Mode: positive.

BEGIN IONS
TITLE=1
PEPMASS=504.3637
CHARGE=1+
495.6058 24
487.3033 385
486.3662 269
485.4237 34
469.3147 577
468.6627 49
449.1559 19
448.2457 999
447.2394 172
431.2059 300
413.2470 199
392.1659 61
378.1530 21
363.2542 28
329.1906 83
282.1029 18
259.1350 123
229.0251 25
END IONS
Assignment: Best ion formula, uncertain: C30H50NO5+. A better scan would help confirm this. Much of the strong signal is not assigned to this ion. Retention time: 1683 s.

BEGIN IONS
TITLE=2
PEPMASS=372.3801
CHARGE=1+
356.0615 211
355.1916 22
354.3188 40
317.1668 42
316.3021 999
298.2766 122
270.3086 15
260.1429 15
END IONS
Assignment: Ion formula C23H50NO2+; adduct and structure open. A better scan would help confirm this. Much of the strong signal is not assigned to this ion. Retention time: 1688 s.

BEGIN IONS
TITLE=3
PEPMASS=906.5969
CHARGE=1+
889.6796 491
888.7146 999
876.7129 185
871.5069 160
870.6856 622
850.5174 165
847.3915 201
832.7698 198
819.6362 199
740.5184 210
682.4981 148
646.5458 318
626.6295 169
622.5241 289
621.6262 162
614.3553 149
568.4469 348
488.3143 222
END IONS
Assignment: Best ion formula, uncertain: C47H89NO13P+. Another ion of the same compound would help confirm this. Much of the strong signal is not assigned to this ion. Retention time: 1690 s.

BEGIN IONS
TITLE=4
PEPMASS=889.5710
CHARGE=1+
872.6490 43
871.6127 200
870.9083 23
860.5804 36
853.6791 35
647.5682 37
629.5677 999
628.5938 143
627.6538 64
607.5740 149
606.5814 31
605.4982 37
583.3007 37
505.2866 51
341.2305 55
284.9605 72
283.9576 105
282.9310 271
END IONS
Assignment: Probably PI 38:3, C47H85O13P, as [M+H]+. A better scan would help confirm this. Retention time: 1692 s.
Peak assignments: 341.2305 = C19H33O5+; 505.2866 = C25H46O8P+; 607.5740 = C43H75O+; 629.5677 = C38H77O6+

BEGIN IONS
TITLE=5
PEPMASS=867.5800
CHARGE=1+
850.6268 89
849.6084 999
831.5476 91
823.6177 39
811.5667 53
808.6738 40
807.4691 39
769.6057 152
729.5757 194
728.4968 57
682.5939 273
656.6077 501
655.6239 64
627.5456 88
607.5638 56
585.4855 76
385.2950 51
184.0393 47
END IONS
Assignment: Best ion formula, uncertain: C47H84N2O10P+. Another ion of the same compound would help confirm this. Retention time: 1698 s.

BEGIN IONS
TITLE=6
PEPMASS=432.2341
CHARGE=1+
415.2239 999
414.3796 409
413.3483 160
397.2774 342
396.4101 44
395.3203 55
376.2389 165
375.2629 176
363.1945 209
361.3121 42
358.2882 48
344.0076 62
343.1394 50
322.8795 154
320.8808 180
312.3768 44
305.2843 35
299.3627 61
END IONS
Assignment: Best ion formula, uncertain: C24H34NO6+. A better scan would help confirm this. Much of the strong signal is not assigned to this ion. Retention time: 1699 s.

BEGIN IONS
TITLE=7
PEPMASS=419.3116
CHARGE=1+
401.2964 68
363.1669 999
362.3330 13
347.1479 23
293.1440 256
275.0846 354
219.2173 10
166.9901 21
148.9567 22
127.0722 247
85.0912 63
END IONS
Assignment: Ion formula C26H43O4+; adduct and structure open. A better scan would help confirm this. Much of the strong signal is not assigned to this ion. Retention time: 1702 s.

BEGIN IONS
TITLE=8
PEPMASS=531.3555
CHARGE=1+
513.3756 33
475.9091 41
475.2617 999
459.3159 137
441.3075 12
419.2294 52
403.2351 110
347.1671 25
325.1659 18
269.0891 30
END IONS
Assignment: Best ion formula, uncertain: C32H52O4P+. A better scan would help confirm this. Much of the strong signal is not assigned to this ion. Retention time: 1710 s.

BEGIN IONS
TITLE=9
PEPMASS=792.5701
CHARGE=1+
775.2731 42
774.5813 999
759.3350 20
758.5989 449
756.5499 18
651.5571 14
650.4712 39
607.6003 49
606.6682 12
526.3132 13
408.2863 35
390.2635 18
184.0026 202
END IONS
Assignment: Best ion formula, uncertain: C42H83NO10P+. A better scan would help confirm this. Much of the strong signal is not assigned to this ion. Retention time: 1713 s.

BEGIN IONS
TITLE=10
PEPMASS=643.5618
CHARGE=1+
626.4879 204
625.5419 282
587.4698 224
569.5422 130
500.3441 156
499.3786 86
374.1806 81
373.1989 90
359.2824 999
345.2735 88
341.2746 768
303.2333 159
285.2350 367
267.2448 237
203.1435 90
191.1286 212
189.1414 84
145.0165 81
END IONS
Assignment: Ion formula C42H75O4+; adduct and structure open. A better scan would help confirm this. Much of the strong signal is not assigned to this ion. Retention time: 1715 s.

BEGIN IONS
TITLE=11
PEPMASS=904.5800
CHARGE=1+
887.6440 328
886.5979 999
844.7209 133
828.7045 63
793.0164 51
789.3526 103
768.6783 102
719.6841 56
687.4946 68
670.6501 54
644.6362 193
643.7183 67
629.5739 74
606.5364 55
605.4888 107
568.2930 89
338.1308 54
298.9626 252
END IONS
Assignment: Best ion formula, uncertain: C47H87NO13P+. A better scan would help confirm this. Much of the strong signal is not assigned to this ion. Retention time: 1720 s.

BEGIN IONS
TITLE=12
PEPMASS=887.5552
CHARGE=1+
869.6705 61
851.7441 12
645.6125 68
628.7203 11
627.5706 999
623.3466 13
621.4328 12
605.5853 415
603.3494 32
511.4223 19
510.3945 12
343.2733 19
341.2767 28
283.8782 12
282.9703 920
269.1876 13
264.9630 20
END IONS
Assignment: Ion formula C45H85NaO13P+; adduct and structure open. A better scan would help confirm this. Retention time: 1721 s.

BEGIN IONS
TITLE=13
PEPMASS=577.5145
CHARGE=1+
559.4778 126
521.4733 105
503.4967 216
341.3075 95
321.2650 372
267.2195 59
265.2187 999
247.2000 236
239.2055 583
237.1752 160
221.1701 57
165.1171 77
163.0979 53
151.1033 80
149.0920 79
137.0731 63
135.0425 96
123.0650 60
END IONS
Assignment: Ion formula C37H69O4+; adduct and structure open. A better scan would help confirm this. Retention time: 1724 s.

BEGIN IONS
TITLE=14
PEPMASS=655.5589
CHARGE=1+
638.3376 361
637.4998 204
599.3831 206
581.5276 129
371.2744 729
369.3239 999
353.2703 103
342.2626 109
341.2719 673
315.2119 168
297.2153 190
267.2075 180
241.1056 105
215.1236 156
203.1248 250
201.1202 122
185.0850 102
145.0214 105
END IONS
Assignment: Ion formula C43H75O4+; adduct and structure open. A better scan would help confirm this. Retention time: 1732 s.

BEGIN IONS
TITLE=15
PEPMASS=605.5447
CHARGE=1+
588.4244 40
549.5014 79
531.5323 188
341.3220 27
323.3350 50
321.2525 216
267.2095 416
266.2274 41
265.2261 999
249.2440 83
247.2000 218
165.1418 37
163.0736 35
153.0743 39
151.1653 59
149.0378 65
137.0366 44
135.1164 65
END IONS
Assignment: Best ion formula, uncertain: C39H73O4+. Retention time: 1736 s.

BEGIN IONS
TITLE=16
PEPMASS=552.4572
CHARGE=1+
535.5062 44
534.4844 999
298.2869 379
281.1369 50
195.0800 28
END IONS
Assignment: Best ion formula, uncertain: C33H62NO5+. A better scan would help confirm this. Retention time: 1741 s.

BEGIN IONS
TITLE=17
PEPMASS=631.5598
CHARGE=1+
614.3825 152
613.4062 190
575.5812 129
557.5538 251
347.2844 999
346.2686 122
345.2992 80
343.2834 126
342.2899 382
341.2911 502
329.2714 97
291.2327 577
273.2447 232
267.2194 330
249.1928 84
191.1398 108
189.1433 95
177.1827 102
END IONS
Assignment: Ion formula C41H75O4+; adduct and structure open. A better scan would help confirm this. Retention time: 1742 s.

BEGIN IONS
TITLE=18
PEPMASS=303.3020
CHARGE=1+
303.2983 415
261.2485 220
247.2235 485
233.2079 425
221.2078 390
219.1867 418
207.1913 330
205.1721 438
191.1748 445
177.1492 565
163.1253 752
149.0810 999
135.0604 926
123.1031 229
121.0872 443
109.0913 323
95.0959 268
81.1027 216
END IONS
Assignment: Ion formula C22H39+; adduct and structure open. A better scan would help confirm this. Much of the strong signal is not assigned to this ion. Retention time: 1747 s.

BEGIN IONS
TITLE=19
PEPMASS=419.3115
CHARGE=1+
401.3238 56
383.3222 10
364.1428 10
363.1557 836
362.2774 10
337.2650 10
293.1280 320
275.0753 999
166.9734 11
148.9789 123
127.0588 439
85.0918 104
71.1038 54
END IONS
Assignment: Ion formula C26H43O4+; adduct and structure open. A better scan would help confirm this. Much of the strong signal is not assigned to this ion. Retention time: 1764 s.

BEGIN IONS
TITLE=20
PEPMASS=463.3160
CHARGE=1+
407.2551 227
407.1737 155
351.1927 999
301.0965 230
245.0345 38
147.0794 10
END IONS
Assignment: Ranked ion formulas (unconfirmed): C31H43O3+ (score 0.14, explains 60%). Losses from the precursor: C4H8 to 407.2551. Retention time: 1769 s.

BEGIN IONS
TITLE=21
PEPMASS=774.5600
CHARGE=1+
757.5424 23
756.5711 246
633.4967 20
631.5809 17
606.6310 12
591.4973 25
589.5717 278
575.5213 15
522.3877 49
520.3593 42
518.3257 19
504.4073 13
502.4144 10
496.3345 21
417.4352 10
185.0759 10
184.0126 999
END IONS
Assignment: Best ion formula, uncertain: C42H81NO9P+. A better scan would help confirm this. Retention time: 1774 s.
Peak assignments: 522.3877 = C27H57NO6P+

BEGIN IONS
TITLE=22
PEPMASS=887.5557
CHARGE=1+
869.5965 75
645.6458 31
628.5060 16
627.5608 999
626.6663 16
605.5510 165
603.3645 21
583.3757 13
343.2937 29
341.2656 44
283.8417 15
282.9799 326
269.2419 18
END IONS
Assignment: Likely formula C45H85O13P ([M+Na]+, ion C45H85NaO13P+). Likely class: Glycerophospholipids. A better scan would help confirm this. Retention time: 1786 s.
Peak assignments: 282.9799 = C5H9NaO10P+; 341.2656 = C20H37O4+

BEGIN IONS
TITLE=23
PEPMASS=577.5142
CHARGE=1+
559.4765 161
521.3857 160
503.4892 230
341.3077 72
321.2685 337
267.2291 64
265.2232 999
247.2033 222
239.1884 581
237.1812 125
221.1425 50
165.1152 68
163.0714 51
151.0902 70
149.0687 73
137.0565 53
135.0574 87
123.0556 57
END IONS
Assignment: Best ion formula, uncertain: C37H69O4+. A better scan would help confirm this. Retention time: 1790 s.

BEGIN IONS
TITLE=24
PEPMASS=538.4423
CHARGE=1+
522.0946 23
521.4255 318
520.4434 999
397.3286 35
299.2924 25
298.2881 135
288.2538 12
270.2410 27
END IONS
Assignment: Best ion formula, uncertain: C32H60NO5+. A better scan would help confirm this. Much of the strong signal is not assigned to this ion. Retention time: 1799 s.

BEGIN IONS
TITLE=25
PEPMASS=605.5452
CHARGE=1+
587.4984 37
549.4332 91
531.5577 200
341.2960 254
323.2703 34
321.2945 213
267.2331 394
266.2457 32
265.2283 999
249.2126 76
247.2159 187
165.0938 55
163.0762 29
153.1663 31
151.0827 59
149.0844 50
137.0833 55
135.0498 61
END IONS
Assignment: Ion formula C39H73O4+; adduct and structure open. A better scan would help confirm this. Retention time: 1800 s.

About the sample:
Organism: Homo sapiens
MS platform: LTQ Orbitrap Velos
Preparation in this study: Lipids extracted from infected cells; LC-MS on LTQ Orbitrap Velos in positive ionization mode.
Dose: MOI 5
Treatment: mock infection
Time: 24 h post-infection
Method: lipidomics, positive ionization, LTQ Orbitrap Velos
Material: cells
Strain: 2B4
Title: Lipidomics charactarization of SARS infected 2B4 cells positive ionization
